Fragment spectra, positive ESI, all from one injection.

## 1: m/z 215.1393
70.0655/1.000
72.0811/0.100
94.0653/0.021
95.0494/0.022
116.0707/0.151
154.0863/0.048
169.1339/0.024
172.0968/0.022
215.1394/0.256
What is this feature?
Ion C10H19N2O3+, likely [M+H]+ of C10H18N2O3; structure open. Elutes at 0.4 min.
Structure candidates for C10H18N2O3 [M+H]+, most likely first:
- H-Pro-Val-OH, CC(C)C(NC(=O)C1CCCN1)C(=O)O, p=0.11
- not listed, p=0.89

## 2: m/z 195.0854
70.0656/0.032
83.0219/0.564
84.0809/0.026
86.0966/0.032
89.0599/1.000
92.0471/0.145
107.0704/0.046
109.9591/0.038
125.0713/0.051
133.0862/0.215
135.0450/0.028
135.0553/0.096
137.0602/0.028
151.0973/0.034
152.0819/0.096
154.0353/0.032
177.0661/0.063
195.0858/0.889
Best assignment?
Ion C6H12N4NaO2+, likely [M+Na]+ of C6H12N4O2; structure open. Elutes at 0.4 min.
Structure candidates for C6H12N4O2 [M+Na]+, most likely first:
- NC(=O)NC1CCCN1C(N)=O (in silico), p=0.16
- Crotonylidene diurea, CC1CC(NC(N)=O)NC(=O)N1, p=0.10
- not listed, p=0.74

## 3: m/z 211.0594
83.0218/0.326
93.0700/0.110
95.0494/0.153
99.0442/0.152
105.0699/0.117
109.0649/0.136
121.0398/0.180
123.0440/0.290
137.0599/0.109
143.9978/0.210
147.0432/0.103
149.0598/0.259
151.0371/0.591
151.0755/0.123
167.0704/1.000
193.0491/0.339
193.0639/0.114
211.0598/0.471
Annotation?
Tentative composition C10H11O5+. The call may need more than this one scan. Elutes at 0.4 min.

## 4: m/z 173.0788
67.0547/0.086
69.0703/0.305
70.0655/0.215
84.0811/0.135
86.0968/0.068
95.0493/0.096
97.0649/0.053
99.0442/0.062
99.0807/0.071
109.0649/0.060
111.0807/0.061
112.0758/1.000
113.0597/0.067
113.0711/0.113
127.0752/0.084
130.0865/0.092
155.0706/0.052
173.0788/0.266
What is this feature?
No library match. Formula: undetermined. Small ions: 127.0752 C7H11O2+, 113.0711 C5H9N2O+, 70.0655 C4H8N+. Commonly read as 70.0655 (proline immonium), though other structures fit. Elutes at 0.4 min.

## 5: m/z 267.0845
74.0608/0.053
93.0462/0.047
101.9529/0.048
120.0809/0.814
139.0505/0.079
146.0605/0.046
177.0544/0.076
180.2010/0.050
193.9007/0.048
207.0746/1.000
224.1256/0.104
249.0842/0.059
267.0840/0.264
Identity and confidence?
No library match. Formula: undetermined. Small ions: 139.0505 C6H7N2O2+, 120.0809 C8H10N+. Commonly read as 120.0809 (phenylalanine immonium), though other structures fit. Elutes at 0.4 min.

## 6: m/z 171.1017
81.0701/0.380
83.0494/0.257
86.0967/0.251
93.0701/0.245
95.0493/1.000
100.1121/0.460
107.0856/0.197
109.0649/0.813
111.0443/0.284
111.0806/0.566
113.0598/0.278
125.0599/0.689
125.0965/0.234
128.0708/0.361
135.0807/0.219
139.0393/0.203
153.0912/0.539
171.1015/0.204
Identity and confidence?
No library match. Formula: undetermined. Mass differences fit H2O to 153.0912, CH2O2 to 125.0965, C2H6O to 125.0599, C2H4O2 to 111.0806. Small ions: 125.0599 C7H9O2+, 109.0649 C7H9O+, 95.0493 C6H7O+. Elutes at 0.4 min.

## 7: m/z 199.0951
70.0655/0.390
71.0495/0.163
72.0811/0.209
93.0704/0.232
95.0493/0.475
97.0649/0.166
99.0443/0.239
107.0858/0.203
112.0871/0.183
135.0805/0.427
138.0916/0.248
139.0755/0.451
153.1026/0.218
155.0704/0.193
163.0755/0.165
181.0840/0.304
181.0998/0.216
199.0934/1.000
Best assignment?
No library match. Formula: undetermined. Mass differences fit H2O to 181.0840. Small ions: 139.0755 C8H11O2+, 135.0805 C9H11O+, 95.0493 C6H7O+. Elutes at 0.4 min.

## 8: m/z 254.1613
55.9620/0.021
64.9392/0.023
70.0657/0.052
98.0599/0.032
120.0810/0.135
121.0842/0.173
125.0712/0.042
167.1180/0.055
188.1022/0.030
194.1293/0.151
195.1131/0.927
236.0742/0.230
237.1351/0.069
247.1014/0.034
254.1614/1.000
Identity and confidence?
[M+H]+ of C11H19N5O2; a weak lead is Verpacamide A, NC(N)=NCCCC1NC(=O)C2CCCN2C1=O or something close to it. Likely class: Carboxylic acids and derivatives. Elutes at 0.4 min.
Structure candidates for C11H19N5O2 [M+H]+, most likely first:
- Verpacamide A, NC(N)=NCCCC1NC(=O)C2CCCN2C1=O, p=0.57
- not listed, p=0.43

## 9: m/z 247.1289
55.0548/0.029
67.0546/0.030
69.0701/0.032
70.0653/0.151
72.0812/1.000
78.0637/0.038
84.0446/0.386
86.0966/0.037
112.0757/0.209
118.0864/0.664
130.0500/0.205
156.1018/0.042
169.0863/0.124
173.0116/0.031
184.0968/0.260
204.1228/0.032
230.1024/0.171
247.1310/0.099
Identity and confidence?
Tentatively gamma-glutamylvaline, CC(C)C(NC(=O)CCC(N)C(=O)O)C(=O)O (C10H18N2O5, [M+H]+). Elutes at 0.4 min.
Structure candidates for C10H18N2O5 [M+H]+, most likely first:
- gamma-glutamylvaline, CC(C)C(NC(=O)CCC(N)C(=O)O)C(=O)O, p=0.69
- 2-amino-5-[[(1S)-1-carboxybutyl]amino]-5-oxopentanoic acid, CCCC(NC(=O)CCC(N)C(=O)O)C(=O)O, p=0.04
- not listed, p=0.27

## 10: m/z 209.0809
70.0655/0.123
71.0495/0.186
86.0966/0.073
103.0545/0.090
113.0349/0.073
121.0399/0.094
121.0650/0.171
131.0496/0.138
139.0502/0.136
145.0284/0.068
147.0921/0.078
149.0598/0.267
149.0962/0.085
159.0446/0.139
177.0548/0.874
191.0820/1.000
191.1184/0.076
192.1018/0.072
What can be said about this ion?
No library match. Formula: undetermined. Mass differences fit CH4O to 177.0548, C2H4O2 to 149.0598. Small ions: 139.0502 C6H7N2O2+, 121.0650 C8H9O+, 71.0495 C4H7O+. Elutes at 0.4 min.

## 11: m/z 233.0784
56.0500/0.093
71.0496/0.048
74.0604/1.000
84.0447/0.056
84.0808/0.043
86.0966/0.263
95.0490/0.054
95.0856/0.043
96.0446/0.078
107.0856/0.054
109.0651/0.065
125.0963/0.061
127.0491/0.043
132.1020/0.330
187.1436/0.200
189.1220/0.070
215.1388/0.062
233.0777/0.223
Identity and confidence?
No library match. Formula: undetermined. Small ions: 96.0446 C5H6NO+, 86.0966 C5H12N+, 74.0604 C3H8NO+. Commonly read as 86.0966 (leucine or isoleucine immonium), though other structures fit. Elutes at 0.5 min.

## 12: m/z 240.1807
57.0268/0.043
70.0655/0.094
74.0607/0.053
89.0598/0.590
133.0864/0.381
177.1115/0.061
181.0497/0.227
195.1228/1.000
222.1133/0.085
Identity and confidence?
Tentatively 3,6,9,12-Tetraoxatetradecan-1-ol, CCOCCOCCOCCOCCO (C10H22O5, [M+NH4]+). Elutes at 0.5 min.
Structure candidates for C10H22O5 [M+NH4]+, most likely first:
- 3,6,9,12-Tetraoxatetradecan-1-ol, CCOCCOCCOCCOCCO, p=0.62
- not listed, p=0.38

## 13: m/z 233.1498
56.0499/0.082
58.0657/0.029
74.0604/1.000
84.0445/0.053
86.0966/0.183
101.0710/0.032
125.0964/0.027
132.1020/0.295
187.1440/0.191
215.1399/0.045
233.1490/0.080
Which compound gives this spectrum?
Ion C10H21N2O4+, likely [M+H]+ of C10H20N2O4; structure open. Elutes at 0.5 min.
Structure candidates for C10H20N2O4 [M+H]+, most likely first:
- Threonylleucine, CC(C)CC(NC(=O)C(N)C(C)O)C(=O)O, p=0.30
- Thr-Ile, CCC(C)C(NC(=O)C(N)C(C)O)C(=O)O, p=0.10
- not listed, p=0.60

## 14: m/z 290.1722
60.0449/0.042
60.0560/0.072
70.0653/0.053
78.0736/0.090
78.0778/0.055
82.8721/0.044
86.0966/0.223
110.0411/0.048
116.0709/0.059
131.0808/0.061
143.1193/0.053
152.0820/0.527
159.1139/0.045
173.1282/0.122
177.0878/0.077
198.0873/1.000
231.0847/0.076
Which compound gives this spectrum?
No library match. Formula: undetermined. Small ions: 173.1282 C8H17N2O2+, 116.0709 C5H10NO2+, 86.0966 C5H12N+. Commonly read as 86.0966 (leucine or isoleucine immonium), though other structures fit. Elutes at 0.5 min.

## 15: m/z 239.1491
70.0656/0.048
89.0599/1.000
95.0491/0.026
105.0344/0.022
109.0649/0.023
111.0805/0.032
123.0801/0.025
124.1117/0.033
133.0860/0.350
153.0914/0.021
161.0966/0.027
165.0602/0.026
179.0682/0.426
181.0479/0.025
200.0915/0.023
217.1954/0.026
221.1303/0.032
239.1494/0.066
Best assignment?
Tentatively pentaethylene glycol, OCCOCCOCCOCCOCCO (C10H22O6, [M+H]+). Elutes at 0.6 min.
Structure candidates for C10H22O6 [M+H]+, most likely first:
- pentaethylene glycol, OCCOCCOCCOCCOCCO, p=0.51
- not listed, p=0.49

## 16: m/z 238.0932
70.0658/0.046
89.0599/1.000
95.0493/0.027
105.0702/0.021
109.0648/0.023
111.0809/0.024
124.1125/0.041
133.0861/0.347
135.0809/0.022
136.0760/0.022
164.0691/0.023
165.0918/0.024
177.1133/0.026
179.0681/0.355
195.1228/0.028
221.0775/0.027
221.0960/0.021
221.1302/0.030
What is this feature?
Ion C9H12N5O3+, likely [M+H]+ of C9H11N5O3; structure open. This scan alone may not settle the call. Elutes at 0.6 min.
Structure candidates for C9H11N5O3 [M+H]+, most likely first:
- Biopterin, CC(O)C(O)c1cnc2[nH]c(=N)nc(O)c2n1, p=0.24
- not listed, p=0.76

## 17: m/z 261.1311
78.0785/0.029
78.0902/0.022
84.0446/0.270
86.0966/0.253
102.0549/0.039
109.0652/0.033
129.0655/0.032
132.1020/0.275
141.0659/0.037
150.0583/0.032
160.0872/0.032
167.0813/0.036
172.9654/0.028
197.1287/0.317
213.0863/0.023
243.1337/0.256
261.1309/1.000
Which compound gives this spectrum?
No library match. Formula: undetermined. Small ions: 132.1020 C6H14NO2+, 86.0966 C5H12N+, 84.0446 C4H6NO+. Commonly read as 86.0966 (leucine or isoleucine immonium), 84.0446 (glutamate or glutamine fragment), though other structures fit. Elutes at 0.6 min.

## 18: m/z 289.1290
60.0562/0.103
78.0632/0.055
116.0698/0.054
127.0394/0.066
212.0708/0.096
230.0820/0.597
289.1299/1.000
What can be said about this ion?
Tentative composition C14H17N4O3+. Elutes at 0.6 min.

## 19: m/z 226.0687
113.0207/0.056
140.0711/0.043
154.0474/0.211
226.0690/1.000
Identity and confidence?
Tentative composition C8H13NNaO5+. Elutes at 0.7 min.

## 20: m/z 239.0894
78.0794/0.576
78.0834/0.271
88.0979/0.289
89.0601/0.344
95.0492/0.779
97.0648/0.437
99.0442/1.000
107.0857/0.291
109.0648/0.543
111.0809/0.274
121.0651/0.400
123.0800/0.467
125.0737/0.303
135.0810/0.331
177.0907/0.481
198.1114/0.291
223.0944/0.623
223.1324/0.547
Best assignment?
Ion C10H16NaO5+, likely [M+Na]+ of C10H16O5; structure open. This scan alone may not settle the call. Elutes at 0.7 min.

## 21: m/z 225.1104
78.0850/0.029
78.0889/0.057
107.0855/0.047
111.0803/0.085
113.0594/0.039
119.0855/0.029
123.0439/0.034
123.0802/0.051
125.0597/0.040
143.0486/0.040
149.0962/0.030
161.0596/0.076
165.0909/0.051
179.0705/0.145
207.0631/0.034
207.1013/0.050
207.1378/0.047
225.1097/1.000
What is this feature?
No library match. Formula: undetermined. Small ions: 125.0597 C7H9O2+, 111.0803 C7H11O+, 107.0855 C8H11+. Elutes at 0.8 min.

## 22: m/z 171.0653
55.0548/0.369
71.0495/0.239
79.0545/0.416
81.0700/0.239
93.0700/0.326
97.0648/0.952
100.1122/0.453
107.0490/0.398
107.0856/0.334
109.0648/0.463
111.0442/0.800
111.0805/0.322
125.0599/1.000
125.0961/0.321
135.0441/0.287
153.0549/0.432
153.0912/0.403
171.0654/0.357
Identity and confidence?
Ion C8H11O4+, likely [M+H]+ of C8H10O4; structure open. Elutes at 0.8 min.
Structure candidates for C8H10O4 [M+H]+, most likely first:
- 3,4-dihydroxyphenylglycol, OCC(O)c1ccc(O)c(O)c1, p=0.07
- 1,6-dihydroxy-2-methylcyclohexa-2,4-dienecarboxylic acid, CC1=CC=CC(O)C1(O)C(=O)O, p=0.03
- not listed, p=0.90

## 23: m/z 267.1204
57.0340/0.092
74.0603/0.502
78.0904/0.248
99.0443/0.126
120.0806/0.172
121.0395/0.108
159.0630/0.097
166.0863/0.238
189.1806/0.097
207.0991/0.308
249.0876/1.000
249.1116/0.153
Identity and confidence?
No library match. Formula: undetermined. Mass differences fit C2H4O2 to 207.0991. Small ions: 120.0806 C8H10N+, 99.0443 C5H7O2+, 74.0603 C3H8NO+. Commonly read as 120.0806 (phenylalanine immonium), though other structures fit. Elutes at 0.9 min.

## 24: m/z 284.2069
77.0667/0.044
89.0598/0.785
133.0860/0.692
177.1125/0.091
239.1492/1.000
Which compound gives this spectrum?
Tentatively 3,6,9,12,15-Pentaoxaheptadecan-1-ol, CCOCCOCCOCCOCCOCCO (C12H26O6, [M+NH4]+). Likely class: Organooxygen compounds. Elutes at 0.9 min.
Structure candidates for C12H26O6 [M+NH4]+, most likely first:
- 3,6,9,12,15-Pentaoxaheptadecan-1-ol, CCOCCOCCOCCOCCOCCO, p=0.54
- not listed, p=0.46

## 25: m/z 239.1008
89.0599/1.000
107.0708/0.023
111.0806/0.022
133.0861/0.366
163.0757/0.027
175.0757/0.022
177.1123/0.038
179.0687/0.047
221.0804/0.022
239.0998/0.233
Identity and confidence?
Ion C9H16N2NaO4+, likely [M+Na]+ of C9H16N2O4; structure open. Elutes at 0.9 min.

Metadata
Organism: Homo sapiens
Acquired on: Q Exactive
Material: skin swab
Project: Pharm vs Control Skin study
Tags: Skin, Metabolomics, Drugs
MassIVE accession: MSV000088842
